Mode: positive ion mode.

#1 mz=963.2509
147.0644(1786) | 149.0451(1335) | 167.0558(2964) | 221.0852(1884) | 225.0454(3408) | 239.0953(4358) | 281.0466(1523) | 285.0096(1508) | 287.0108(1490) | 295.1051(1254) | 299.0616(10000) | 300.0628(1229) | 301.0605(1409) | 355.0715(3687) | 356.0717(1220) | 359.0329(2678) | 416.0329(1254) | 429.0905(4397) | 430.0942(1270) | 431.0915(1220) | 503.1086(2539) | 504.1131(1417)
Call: Reads as siloxane background ion. (p = 0.95). Retention 761 s.

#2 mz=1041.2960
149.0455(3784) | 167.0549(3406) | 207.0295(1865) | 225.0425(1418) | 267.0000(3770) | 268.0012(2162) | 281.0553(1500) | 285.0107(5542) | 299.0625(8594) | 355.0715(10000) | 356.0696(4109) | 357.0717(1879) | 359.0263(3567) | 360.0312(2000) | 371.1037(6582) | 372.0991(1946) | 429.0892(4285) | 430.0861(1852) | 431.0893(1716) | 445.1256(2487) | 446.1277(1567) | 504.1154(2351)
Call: Reads as siloxane background ion. (p = 0.95). Retention 765 s.

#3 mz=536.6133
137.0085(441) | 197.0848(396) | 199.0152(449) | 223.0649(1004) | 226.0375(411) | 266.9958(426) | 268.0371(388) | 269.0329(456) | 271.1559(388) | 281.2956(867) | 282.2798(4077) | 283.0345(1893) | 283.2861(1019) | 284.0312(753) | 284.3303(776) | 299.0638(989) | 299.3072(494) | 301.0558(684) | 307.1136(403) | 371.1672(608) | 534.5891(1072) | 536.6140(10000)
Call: Best ion formula, uncertain: C37H78N+. Retention 790 s.

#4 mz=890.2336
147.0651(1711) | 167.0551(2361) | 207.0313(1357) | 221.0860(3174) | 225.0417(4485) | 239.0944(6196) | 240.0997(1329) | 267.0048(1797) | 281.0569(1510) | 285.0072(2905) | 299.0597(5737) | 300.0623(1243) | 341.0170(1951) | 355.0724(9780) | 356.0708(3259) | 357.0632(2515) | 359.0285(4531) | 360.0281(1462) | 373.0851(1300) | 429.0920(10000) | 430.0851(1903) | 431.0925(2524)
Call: Reads as siloxane background ion. (p = 0.95). Retention 790 s.

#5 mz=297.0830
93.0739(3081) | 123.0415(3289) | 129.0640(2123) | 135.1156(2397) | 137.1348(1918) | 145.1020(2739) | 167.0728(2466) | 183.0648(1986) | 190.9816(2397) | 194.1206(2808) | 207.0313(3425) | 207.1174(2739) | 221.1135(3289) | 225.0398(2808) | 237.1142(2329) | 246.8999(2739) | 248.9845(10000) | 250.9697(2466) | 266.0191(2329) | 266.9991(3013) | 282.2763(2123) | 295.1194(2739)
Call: No annotation. Retention 798 s.

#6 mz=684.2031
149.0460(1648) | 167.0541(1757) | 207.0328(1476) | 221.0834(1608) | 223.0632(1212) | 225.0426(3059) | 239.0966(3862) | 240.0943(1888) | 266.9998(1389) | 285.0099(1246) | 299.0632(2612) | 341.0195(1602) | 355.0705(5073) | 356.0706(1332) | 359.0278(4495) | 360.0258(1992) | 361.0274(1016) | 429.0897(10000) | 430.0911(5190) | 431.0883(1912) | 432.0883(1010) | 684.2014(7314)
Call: Reads as siloxane background ion. (p = 0.95). Retention 811 s.

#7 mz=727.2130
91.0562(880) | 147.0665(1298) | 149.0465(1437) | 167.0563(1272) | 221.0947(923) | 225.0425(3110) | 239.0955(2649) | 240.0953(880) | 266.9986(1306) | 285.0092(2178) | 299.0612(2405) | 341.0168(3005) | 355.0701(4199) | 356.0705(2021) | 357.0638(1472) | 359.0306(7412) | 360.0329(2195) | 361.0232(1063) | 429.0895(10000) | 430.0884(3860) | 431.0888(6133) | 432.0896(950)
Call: Reads as siloxane background ion. (p = 0.95). Retention 821 s.

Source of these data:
Mass spectrometer: maXis 4G
Study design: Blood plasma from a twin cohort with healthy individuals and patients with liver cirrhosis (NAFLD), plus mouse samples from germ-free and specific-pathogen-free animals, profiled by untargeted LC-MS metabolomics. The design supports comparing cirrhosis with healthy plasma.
Run type: blank
Data set: Nobel twin study blood plasma
